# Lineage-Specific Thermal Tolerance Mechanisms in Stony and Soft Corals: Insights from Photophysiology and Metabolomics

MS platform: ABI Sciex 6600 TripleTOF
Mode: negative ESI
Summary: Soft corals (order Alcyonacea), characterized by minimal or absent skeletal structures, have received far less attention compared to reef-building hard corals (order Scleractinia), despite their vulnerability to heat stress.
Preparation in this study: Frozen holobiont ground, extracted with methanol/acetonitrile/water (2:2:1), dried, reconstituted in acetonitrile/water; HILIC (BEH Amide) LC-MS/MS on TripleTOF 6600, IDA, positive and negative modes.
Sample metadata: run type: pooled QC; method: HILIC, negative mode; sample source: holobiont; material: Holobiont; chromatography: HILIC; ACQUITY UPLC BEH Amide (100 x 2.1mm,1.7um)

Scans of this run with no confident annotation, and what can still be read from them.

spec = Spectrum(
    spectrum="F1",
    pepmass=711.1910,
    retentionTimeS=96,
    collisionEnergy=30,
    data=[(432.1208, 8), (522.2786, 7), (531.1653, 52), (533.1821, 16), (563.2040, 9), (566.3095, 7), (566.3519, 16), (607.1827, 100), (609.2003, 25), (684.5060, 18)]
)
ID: Candidate ion formulas, none certain: C30H35N2O18- (70% of fragment height).

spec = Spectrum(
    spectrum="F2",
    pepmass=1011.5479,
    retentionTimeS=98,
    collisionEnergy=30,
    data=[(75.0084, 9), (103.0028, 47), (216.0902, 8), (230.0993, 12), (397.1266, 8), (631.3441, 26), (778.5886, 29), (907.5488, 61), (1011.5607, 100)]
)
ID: Fragments with one fitting formula: 103.0028 C3H3O4-, 75.0084 C2H3O3-.

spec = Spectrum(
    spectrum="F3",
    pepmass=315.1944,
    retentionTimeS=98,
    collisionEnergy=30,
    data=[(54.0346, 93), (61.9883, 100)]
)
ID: Composition C20H27O3-; not identified further. This scan alone may not settle the call. Some main peaks are unassigned, so the spectrum may be mixed.

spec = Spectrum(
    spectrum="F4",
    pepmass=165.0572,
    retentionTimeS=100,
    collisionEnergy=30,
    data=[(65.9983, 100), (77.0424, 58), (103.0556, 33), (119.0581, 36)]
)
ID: Composition C9H9O3-; not identified further. This scan alone may not settle the call. Some main peaks are unassigned, so the spectrum may be mixed. The spectrum may be mixed.

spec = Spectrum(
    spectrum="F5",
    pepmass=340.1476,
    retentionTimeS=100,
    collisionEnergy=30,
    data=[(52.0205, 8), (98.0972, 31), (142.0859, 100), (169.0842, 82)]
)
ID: Best ion formula, uncertain: C17H23O7-. The selected precursor is its M+1 isotope peak.

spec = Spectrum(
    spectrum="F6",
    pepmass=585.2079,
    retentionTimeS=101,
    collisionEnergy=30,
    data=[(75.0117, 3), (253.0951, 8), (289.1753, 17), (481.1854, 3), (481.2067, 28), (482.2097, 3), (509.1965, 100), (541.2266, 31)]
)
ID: Unknown.

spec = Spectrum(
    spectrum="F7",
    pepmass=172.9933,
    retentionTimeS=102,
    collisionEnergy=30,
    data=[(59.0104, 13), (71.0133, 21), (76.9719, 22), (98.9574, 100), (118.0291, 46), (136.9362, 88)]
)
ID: Best ion formula, uncertain: C3H7O6S-. The selected precursor is its M+2 isotope peak.

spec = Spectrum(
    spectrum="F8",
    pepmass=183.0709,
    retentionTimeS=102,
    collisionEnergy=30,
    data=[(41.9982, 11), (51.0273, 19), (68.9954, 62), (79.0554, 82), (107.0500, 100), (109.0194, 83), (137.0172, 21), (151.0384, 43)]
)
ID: Fragments with one fitting formula: 79.0554 C6H7-. The spectrum may be mixed.

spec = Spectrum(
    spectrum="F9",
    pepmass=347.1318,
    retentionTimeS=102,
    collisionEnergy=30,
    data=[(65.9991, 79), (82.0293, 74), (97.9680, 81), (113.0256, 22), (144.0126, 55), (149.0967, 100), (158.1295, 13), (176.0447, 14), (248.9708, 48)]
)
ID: Best ion formula, uncertain: C22H19O4-. May be an in-source fragment. Some main peaks are unassigned, so the spectrum may be mixed. The spectrum may be mixed.

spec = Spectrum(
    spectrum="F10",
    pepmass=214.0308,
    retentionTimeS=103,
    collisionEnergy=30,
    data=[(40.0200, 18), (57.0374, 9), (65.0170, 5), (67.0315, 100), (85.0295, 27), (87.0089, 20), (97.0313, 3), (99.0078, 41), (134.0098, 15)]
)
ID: Fragments with one fitting formula: 87.0089 C3H3O3-, 85.0295 C4H5O2-, 67.0315 C3H3N2-, 40.0200 C2H2N-.

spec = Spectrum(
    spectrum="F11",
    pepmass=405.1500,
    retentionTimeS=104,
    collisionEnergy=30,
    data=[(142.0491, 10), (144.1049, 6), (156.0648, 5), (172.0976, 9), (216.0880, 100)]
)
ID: Candidate ion formulas, none certain: C16H25N2O10- (91% of fragment height); C20H25N2O5S- (91% of fragment height).

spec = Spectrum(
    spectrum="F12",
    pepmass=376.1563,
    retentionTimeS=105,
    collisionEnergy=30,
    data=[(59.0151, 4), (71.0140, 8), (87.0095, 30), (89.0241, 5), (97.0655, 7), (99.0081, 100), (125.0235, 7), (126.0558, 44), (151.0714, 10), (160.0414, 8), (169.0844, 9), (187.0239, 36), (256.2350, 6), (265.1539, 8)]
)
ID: Fragments with one fitting formula: 89.0241 C3H5O3-, 87.0095 C3H3O3-, 71.0140 C3H3O2-.

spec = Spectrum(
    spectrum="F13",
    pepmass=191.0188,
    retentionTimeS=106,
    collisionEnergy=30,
    data=[(41.0038, 12, "C2HO- loss of C4H6O6"), (43.0207, 4), (57.0327, 9), (67.0196, 12, "C4H3O- loss of C2H4O6"), (71.0137, 100, "C3H3O2- loss of C3H4O5"), (83.0143, 5, "C4H3O2- loss of C2H4O5"), (99.0096, 10, "C4H3O3- loss of C2H4O4")]
)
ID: Ion C6H7O7-, likely [M-H]- of C6H8O7; structure open. Confidence 0.83.
Chance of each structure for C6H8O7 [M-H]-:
24% Glucaro-1,4-lactone, O=C1OC(C(O)C(=O)O)C(O)C1O
11% Isocitric acid, O=C(O)CC(C(=O)O)C(O)C(=O)O
10% galactaro-1,5-lactone, O=C1OC(C(=O)O)C(O)C(O)C1O
3% 2,3,4,5-tetrahydroxy-6-oxohex-2-enoic acid, O=CC(O)C(O)C(O)=C(O)C(=O)O
52% other

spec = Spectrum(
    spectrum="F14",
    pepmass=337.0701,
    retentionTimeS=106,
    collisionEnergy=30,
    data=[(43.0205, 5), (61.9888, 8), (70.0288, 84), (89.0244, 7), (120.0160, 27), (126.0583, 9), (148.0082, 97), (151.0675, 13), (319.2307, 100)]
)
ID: Fragments with one fitting formula: 89.0244 C3H5O3-, 70.0288 C3H4NO-.

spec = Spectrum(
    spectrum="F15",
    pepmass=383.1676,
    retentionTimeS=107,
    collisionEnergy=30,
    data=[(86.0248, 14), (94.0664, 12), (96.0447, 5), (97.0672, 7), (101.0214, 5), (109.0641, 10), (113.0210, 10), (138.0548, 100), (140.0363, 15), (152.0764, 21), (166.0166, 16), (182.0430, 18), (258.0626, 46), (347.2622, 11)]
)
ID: Fragments with one fitting formula: 97.0672 C6H9O-, 94.0664 C6H8N-, 86.0248 C3H4NO2-. The spectrum may be mixed.

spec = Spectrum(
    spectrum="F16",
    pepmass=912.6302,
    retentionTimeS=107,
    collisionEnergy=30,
    data=[(103.0032, 5, "C3H3O4-"), (722.5170, 22), (723.5221, 100, "C38H76O10P- loss of C12H15NO"), (808.6324, 28), (912.6389, 17, "precursor")]
)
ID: Best ion formula, uncertain: C50H91NO11P-. Another ion of the same compound would help confirm this. Confidence 0.63. The spectrum may be mixed.

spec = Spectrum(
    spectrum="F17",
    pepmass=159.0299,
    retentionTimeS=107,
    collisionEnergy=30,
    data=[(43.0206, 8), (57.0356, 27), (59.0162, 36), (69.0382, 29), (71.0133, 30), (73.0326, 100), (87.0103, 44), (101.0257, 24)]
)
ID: Best ion formula, uncertain: C6H7O5-. Some main peaks are unassigned, so the spectrum may be mixed.

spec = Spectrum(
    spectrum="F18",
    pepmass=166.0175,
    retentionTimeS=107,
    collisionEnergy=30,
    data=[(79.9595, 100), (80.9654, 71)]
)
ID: Best ion formula, uncertain: C4H8NO4S-. This scan alone may not settle the call. Some main peaks are unassigned, so the spectrum may be mixed.

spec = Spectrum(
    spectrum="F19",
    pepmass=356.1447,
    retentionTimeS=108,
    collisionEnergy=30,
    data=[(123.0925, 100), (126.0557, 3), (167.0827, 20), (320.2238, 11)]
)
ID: Candidate ion formulas, none certain: C19H22N3O2S- (77% of fragment height). Fragments with one fitting formula: 123.0925 C7H11N2-.

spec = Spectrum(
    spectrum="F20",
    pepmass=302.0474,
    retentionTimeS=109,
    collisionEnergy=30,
    data=[(61.9899, 4), (68.9960, 43, "CF3-"), (96.9579, 8), (112.9511, 18), (112.9851, 100, "C2F3O2- loss of C7H11NO5")]
)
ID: Ion C9H11F3NO7-, likely [M+CF3COO]- of C7H11NO5; structure open. Another ion of the same compound would help confirm this. Confidence 0.74. The spectrum may be mixed.

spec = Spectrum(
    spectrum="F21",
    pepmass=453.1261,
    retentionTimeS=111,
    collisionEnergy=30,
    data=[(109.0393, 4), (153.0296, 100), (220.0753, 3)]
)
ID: Candidate ion formulas, none certain: C18H21N4O10- (94% of fragment height).

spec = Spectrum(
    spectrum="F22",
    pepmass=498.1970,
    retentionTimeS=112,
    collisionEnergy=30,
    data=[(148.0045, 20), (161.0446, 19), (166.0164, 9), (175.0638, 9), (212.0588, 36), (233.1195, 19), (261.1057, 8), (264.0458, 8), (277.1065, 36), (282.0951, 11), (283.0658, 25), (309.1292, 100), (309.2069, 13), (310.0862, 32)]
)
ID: Candidate ion formulas, none certain: C27H32NO6S- (94% of fragment height). The spectrum may be mixed.

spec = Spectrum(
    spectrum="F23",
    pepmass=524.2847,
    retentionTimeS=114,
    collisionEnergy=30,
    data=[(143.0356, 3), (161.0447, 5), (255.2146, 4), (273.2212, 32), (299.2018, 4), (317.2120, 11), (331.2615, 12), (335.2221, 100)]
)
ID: Candidate ion formulas, none certain: C27H42NO9- (91% of fragment height). If right, neutral C27H43NO9, [M-H]-. If C27H42NO9-: fragments: 335.2221 C20H31O4-, 331.2615 C22H35O2-, 317.2120 C20H29O3-, 299.2018 C20H27O2-, 273.2212 C19H29O-, 161.0447 C6H9O5-.

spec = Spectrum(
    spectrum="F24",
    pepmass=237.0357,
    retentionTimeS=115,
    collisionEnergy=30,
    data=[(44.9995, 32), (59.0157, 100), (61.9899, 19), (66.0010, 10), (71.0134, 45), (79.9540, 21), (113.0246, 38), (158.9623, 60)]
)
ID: Fragments with one fitting formula: 71.0134 C3H3O2-. The spectrum may be mixed.

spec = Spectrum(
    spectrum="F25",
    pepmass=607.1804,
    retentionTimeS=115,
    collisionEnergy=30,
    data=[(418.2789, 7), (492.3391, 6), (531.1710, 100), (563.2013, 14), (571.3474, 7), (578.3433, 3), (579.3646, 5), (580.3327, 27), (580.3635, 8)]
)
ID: Candidate ion formulas, none certain: C25H36O15P- (41% of fragment height).

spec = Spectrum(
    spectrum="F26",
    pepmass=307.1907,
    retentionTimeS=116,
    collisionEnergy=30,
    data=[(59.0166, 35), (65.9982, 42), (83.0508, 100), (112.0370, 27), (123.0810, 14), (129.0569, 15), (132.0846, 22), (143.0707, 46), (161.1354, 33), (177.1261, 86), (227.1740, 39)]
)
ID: Best ion formula, uncertain: C18H27O4-. Some main peaks are unassigned, so the spectrum may be mixed.

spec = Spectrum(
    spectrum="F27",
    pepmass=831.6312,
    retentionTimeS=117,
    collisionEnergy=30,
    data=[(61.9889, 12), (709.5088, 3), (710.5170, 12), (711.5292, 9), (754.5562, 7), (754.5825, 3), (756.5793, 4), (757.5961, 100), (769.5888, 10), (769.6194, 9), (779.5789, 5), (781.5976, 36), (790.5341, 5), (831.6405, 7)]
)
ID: Best ion formula, uncertain: C46H89NO9P-. The selected precursor is its M+1 isotope peak. Confidence 0.72.

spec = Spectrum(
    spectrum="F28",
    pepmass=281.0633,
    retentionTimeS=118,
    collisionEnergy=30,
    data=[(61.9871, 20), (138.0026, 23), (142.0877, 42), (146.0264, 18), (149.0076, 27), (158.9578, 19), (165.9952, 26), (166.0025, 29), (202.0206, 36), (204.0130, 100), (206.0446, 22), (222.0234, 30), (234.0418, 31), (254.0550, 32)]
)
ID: Best ion formula, uncertain: C9H15N2O6S-. The selected precursor is its M+2 isotope peak. Confidence 0.56.

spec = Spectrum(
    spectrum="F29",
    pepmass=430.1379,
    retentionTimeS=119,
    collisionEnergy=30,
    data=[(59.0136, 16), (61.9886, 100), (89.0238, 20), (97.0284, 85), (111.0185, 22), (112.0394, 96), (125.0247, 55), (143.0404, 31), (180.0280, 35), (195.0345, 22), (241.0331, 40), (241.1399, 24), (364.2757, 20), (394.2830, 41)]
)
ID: Fragments with one fitting formula: 111.0185 C4H3N2O2-, 89.0238 C3H5O3-, 59.0136 C2H3O2-. Possible markers: 89.0238 (lactate).
